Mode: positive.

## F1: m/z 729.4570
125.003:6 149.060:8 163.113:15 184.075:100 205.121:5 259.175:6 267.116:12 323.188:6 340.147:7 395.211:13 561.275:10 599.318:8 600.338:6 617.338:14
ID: Candidate ion formulas, none certain: C40H66NaO10+ (92% of fragment height). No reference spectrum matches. tR 413 s.

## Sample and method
Acquired on: maXis
Run details: run type: pooled QC
Study: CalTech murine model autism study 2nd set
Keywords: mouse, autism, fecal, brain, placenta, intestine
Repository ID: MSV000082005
